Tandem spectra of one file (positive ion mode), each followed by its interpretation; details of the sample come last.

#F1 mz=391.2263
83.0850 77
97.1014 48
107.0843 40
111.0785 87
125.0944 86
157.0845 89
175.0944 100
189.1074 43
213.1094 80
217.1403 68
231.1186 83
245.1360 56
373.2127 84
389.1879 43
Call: Neutral losses: H2O to 373.2127. [M+H]+ of C20H32F2O5; probably Lubiprostone, CCCCC(F)(F)C1(O)CCC2C(CC(=O)C2CCCCCCC(=O)O)O1 or a near isomer. A better scan would help confirm this. RT = 266 s.
Structure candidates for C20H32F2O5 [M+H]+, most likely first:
Lubiprostone, CCCCC(F)(F)C1(O)CCC2C(CC(=O)C2CCCCCCC(=O)O)O1, p=0.11
not listed, p=0.89

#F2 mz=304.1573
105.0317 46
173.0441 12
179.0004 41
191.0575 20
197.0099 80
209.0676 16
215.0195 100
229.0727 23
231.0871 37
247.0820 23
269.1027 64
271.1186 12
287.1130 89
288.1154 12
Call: Likely calcium adduct ion: CaC16H26NO2+. RT = 281 s

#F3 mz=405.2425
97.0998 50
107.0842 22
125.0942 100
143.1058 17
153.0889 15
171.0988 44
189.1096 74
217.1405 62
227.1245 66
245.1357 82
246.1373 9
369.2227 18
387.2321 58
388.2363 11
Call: Neutral losses: H2O to 387.2321, 2 H2O to 369.2227. By mass alone: 97.0998 C7H13+. Formula: undetermined. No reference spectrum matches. RT = 281 s

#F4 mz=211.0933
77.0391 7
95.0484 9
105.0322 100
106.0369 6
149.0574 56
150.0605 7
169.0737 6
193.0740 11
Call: Formula: undetermined. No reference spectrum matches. RT = 286 s

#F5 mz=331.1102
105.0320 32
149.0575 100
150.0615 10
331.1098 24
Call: Candidate ion formulas, none certain: C11H20N2NaO8+ 0.47. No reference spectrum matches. RT = 287 s

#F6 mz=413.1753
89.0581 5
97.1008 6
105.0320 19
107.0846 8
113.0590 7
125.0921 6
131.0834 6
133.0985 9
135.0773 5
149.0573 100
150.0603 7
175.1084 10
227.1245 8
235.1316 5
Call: By mass alone: 97.1008 C7H13+, 89.0581 C4H9O2+. Formula: undetermined. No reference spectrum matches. RT = 288 s

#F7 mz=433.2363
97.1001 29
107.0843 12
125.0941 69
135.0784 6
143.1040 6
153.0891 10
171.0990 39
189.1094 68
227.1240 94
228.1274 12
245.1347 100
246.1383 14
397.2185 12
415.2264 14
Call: Neutral losses: H2O to 415.2264. By mass alone: 97.1001 C7H13+. Formula: undetermined. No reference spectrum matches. RT = 289 s

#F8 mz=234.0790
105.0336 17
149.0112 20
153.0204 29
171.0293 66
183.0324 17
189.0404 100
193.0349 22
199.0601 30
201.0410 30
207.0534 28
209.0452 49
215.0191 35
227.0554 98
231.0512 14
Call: Reads as metal adduct ion. RT = 293 s

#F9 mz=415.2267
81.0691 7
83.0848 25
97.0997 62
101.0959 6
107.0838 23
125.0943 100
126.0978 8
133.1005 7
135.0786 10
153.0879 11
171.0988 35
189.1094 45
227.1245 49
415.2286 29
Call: By mass alone: 97.0997 C7H13+, 83.0848 C6H11+. Formula: undetermined. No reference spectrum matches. RT = 293 s

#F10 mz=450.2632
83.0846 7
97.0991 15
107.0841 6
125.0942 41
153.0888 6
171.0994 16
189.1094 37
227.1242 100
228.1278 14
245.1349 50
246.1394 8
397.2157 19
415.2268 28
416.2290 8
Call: Neutral losses: H2O + NH3 to 415.2268. By mass alone: 83.0846 C6H11+. Formula: undetermined. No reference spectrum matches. RT = 294 s

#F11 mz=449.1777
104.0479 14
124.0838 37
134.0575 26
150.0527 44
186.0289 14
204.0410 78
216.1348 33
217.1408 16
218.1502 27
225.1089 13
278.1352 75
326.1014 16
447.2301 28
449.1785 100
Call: Best ion formula, uncertain: C21H30NaO9+. A better scan would help confirm this. RT = 298 s

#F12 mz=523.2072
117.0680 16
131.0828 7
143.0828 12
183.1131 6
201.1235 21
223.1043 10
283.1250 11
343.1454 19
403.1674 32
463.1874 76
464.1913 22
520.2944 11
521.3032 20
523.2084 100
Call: Neutral losses: C2H4O2 to 463.1874, C6H12O6 to 343.1454. Formula: undetermined. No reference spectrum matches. RT = 301 s

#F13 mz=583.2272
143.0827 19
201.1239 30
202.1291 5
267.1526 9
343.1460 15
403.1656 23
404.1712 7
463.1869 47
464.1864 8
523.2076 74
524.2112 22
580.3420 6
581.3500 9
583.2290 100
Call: Neutral losses: C2H4O2 to 523.2076, C6H12O6 to 403.1656. Formula: undetermined. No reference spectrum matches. RT = 303 s

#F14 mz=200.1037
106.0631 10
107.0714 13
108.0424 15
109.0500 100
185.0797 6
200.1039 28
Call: Best ion formula, uncertain: C8H14N3O3+. A better scan would help confirm this. Some main peaks are unassigned, so the spectrum may be mixed. RT = 307 s

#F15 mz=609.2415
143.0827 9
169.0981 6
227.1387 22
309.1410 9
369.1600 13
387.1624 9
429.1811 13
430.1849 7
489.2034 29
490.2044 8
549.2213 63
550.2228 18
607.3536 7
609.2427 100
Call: Neutral losses: C2H4O2 to 549.2213, C6H12O6 to 429.1811. Formula: undetermined. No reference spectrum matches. RT = 316 s

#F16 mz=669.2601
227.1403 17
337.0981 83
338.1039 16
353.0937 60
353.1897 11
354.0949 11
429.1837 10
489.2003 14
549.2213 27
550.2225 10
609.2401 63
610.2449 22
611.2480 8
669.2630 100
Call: Neutral losses: C2H4O2 to 609.2401, C6H12O6 to 489.2003. Formula: undetermined. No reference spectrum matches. RT = 317 s

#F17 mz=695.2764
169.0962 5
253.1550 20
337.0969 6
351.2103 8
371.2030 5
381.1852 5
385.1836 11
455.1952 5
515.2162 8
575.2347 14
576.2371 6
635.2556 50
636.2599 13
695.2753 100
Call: Neutral losses: C2H4O2 to 635.2556, C6H12O6 to 515.2162. Formula: undetermined. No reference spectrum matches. RT = 331 s

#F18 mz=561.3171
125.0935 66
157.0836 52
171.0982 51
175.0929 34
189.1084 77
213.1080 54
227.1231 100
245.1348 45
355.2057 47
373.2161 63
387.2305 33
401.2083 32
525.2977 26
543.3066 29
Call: Neutral losses: H2O to 543.3066, 2 H2O to 525.2977. Best ion formula, uncertain: C33H46NaO6+. This ion alone may not settle the call. RT = 332 s

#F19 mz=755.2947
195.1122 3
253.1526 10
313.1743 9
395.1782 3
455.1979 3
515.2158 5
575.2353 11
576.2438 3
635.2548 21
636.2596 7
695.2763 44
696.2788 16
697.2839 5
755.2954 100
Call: Neutral losses: C2H4O2 to 695.2763, C6H12O6 to 575.2353. Formula: undetermined. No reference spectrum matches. RT = 333 s

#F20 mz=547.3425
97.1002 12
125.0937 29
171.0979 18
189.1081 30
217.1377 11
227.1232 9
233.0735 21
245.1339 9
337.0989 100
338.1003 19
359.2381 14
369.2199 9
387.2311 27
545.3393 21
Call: Best ion formula, uncertain: C28H51O10+. A better scan would help confirm this. Some main peaks are unassigned, so the spectrum may be mixed. RT = 338 s

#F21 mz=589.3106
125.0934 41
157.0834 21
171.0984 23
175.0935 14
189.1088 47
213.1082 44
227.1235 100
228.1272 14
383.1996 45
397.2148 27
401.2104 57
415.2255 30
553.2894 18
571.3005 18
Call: Neutral losses: H2O to 571.3005, 2 H2O to 553.2894. Formula: undetermined. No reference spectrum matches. RT = 339 s

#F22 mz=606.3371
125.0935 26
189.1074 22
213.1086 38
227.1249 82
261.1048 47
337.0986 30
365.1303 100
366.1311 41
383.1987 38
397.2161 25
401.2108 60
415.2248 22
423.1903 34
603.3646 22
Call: Formula: undetermined. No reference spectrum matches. RT = 340 s

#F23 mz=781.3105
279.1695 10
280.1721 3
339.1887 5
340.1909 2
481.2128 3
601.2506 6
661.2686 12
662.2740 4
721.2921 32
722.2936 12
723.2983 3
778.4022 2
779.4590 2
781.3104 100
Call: Neutral losses: C2H4O2 to 721.2921, C6H12O6 to 601.2506. Formula: undetermined. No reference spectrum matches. RT = 342 s

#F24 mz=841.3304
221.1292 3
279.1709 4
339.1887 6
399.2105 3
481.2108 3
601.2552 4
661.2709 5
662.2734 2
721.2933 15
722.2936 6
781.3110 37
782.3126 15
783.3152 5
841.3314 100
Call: Neutral losses: C2H4O2 to 781.3110, C6H12O6 to 661.2709. Formula: undetermined. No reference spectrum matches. RT = 342 s

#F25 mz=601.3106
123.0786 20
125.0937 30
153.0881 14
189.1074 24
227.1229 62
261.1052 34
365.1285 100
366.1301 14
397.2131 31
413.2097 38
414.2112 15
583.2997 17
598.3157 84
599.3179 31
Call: Neutral losses: H2O to 583.2997. Formula: undetermined. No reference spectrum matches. RT = 343 s

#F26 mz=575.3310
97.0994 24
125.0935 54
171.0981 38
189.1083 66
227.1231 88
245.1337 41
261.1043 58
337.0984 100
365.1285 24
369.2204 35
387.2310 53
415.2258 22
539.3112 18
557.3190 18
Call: Neutral losses: H2O to 557.3190, 2 H2O to 539.3112. By mass alone: 97.0994 C7H13+. Formula: undetermined. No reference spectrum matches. RT = 345 s

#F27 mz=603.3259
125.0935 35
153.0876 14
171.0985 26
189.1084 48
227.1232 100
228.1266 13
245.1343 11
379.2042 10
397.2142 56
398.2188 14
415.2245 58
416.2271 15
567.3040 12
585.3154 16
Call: Neutral losses: H2O to 585.3154, 2 H2O to 567.3040. Formula: undetermined. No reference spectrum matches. RT = 350 s

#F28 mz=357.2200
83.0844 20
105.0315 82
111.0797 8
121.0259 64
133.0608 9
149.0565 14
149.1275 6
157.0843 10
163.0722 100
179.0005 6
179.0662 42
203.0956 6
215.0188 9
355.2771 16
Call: By mass alone: 83.0844 C6H11+. Formula: undetermined. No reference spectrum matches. RT = 356 s

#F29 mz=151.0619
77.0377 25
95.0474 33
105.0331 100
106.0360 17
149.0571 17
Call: Ion C6H7N4O+, likely [M+H]+ of C6H6N4O; structure open. A better scan would help confirm this. RT = 362 s

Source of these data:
Species: Homo sapiens
MS platform: maXis
Preparation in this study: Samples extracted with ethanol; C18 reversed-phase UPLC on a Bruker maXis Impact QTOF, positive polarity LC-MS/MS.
Clinical group: healthy late preterm infant
Method: C18 RP-UPLC maXis Impact positive mode
Material: oral cavity swab
